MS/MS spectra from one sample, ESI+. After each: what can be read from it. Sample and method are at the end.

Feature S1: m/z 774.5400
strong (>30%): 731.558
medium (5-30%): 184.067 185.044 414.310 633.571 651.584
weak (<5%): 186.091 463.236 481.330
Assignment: Best ion formula, uncertain: C43H78NNaO7P+. This scan alone may not settle the call. Much of the strong signal is not assigned to this ion. Eluted at 22.0 min.

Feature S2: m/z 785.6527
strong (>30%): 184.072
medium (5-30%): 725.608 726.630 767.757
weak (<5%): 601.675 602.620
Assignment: Best ion formula, uncertain: C45H90N2O6P+. Eluted at 22.0 min.

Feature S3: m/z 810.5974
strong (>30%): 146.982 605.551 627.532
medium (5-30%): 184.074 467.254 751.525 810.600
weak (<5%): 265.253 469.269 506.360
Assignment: Best ion formula, uncertain: C44H86NNaO8P+. This scan alone may not settle the call. Eluted at 22.2 min.
Annotated peaks: 146.982 C2H5NaO4P+; 467.254 C23H41NaO6P+; 605.551 C39H73O4+; 627.532 C39H72NaO4+; 751.525 C41H77NaO8P+ loss of C3H9N; 810.600 precursor

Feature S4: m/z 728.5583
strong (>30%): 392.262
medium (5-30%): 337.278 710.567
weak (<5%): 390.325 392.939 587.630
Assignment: Best ion formula, uncertain: C41H79NO7P+. Likely class: Glycerophospholipids. Eluted at 22.2 min.
Annotated peaks: 337.278 C24H35N+•

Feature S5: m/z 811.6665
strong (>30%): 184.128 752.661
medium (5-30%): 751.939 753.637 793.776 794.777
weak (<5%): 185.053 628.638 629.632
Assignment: Best ion formula, uncertain: C47H92N2O6P+. This scan alone may not settle the call. Much of the strong signal is not assigned to this ion. Eluted at 22.2 min.

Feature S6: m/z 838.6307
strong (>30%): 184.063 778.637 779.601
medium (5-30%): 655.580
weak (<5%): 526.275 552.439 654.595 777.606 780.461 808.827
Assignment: Best ion formula, uncertain: C48H89NO8P+. This scan alone may not settle the call. Much of the strong signal is not assigned to this ion. Eluted at 22.3 min.

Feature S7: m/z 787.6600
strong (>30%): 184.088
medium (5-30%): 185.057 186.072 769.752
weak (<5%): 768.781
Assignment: Tentatively the lipid SM 40:2;O2 (C45H89N2O6P, [M+H]+). The selected precursor is its M+2 isotope peak. Eluted at 22.4 min.

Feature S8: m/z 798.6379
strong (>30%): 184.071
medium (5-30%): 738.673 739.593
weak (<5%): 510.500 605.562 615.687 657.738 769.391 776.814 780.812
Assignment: Best ion formula, uncertain: C46H89NO7P+. Eluted at 22.5 min.

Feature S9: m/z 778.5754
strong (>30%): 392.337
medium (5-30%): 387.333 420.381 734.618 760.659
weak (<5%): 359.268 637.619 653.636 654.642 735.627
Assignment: Best ion formula, uncertain: C45H81NO7P+. This scan alone may not settle the call. Eluted at 22.5 min.

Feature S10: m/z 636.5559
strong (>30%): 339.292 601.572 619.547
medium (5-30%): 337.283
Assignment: Reads as inorganic or metal-containing ion. Eluted at 22.5 min.

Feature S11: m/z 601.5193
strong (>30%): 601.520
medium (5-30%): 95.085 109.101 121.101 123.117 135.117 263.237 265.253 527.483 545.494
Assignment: Best ion formula, uncertain: C39H69O4+. Eluted at 22.6 min.
Annotated peaks: 95.085 C7H11+; 109.101 C8H13+; 121.101 C9H13+; 123.117 C9H15+; 135.117 C10H15+; 263.237 C18H31O+; 265.253 C18H33O+; 527.483 C36H63O2+ loss of C3H6O2; 545.494 C36H65O3+ loss of C3H4O; 601.520 precursor

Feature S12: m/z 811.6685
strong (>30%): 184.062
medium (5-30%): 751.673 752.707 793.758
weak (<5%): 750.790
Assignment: Probably SM 42:3;O2, C47H91N2O6P, as [M+H]+. This scan alone may not settle the call. Eluted at 22.6 min.

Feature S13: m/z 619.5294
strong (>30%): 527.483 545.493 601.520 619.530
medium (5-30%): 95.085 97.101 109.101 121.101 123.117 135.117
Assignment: Ion C39H71O5+, likely [M+H]+ of C39H70O5; structure open. Eluted at 22.6 min.
Annotated peaks: 95.085 C7H11+; 97.101 C7H13+; 109.101 C8H13+; 121.101 C9H13+; 123.117 C9H15+; 135.117 C10H15+; 527.483 C36H63O2+ loss of C3H8O3; 545.493 C36H65O3+ loss of C3H6O2; 601.520 C39H69O4+ loss of H2O; 619.530 precursor

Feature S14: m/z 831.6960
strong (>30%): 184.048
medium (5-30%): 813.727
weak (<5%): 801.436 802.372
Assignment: Ion C47H96N2O7P+, likely [M+H]+ of C47H95N2O7P; structure open. This scan alone may not settle the call. Eluted at 22.6 min.
Annotated peaks: 184.048 C7H8N2O4+•

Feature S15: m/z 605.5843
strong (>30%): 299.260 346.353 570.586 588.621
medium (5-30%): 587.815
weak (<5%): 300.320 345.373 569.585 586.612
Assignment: Reads as inorganic or metal-containing ion. Eluted at 22.8 min.

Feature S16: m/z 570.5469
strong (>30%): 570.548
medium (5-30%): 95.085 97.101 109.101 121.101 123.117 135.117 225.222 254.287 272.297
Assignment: Best ion formula, uncertain: C35H72NO4+. This scan alone may not settle the call. Eluted at 22.8 min.
Annotated peaks: 95.085 C7H11+; 97.101 C7H13+; 109.101 C8H13+; 121.101 C9H13+; 123.117 C9H15+; 135.117 C10H15+; 225.222 C15H29O+; 570.548 precursor

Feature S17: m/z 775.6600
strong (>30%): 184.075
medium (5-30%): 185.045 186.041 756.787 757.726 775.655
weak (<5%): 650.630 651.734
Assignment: Tentatively the lipid SM 39:1;O2 (C44H89N2O6P, [M+H]+). The selected precursor is its M+2 isotope peak. Eluted at 22.8 min.

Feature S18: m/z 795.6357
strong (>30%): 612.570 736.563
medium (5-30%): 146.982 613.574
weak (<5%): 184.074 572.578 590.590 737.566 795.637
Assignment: Ion C44H89N2NaO6P+, likely [M+Na]+ of C44H89N2O6P; structure open. Likely class: Sphingolipids. Eluted at 22.8 min.
Annotated peaks: 146.982 C2H5NaO4P+; 736.563 C41H80NNaO6P+ loss of C3H9N; 795.637 precursor

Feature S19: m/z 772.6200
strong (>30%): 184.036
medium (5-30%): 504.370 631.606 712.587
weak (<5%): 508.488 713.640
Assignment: Best ion formula, uncertain: C44H87NO7P+. Eluted at 22.8 min.
Annotated peaks: 184.036 C4H11NO5P+

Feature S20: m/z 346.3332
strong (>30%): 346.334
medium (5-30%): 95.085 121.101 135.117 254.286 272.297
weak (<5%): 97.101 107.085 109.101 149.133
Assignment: Low-mass fragments fit 135.117 C10H15+, 121.101 C9H13+, 109.101 C8H13+, 107.085 C8H11+, 97.101 C7H13+, 95.085 C7H11+. Eluted at 22.8 min.

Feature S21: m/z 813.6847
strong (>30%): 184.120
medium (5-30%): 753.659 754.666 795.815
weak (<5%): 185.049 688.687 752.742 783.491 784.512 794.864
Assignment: Lipid SM 42:2;O2 (C47H93N2O6P, [M+H]+); chains and positions are not fixed. This scan alone may not settle the call. Eluted at 22.9 min.

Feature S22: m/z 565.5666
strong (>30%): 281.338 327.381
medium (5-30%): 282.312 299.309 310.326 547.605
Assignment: The ion is C36H73N2O2+. This scan alone may not settle the call. Much of the strong signal is not assigned to this ion. Eluted at 22.9 min.

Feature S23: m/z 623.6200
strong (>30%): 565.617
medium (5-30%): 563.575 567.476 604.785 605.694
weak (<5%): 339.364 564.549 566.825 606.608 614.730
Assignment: Reads as inorganic or metal-containing ion. This scan alone may not settle the call. Eluted at 22.9 min.

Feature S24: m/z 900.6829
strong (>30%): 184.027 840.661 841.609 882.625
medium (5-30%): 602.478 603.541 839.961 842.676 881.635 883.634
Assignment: Best ion formula, uncertain: C54H95NO7P+. This scan alone may not settle the call. Eluted at 22.9 min.

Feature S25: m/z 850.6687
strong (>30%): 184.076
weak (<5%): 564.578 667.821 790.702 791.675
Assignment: Probably PC O-42:5, C50H92NO7P, as [M+H]+. Eluted at 23.0 min.
Annotated peaks: 184.076 C12H10NO+

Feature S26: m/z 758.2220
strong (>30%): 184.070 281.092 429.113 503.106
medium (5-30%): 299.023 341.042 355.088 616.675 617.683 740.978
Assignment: Reads as siloxane background ion. This scan alone may not settle the call. Eluted at 23.0 min.

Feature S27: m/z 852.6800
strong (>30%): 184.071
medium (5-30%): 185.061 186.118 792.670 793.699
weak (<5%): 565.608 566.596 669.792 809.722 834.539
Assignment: The ion is C50H95NO7P+. This scan alone may not settle the call. Eluted at 23.0 min.

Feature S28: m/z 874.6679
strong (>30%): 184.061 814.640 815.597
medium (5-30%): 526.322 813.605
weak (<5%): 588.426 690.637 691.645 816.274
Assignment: Best ion formula, uncertain: C52H93NO7P+. This scan alone may not settle the call. Eluted at 23.0 min.

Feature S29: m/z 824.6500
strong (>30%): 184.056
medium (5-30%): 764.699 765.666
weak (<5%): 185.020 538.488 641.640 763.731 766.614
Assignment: The ion is C48H91NO7P+. This scan alone may not settle the call. Eluted at 23.0 min.

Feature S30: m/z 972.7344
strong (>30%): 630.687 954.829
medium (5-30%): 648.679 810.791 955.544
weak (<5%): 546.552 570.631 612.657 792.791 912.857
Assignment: The ion is C54H102NO13+. This scan alone may not settle the call. Much of the strong signal is not assigned to this ion. Eluted at 23.1 min.

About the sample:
Mass spectrometer: LTQ Velos ETD
Run details: method: LC-MS/MS lipidomics positive mode; run type: pooled QC
Study: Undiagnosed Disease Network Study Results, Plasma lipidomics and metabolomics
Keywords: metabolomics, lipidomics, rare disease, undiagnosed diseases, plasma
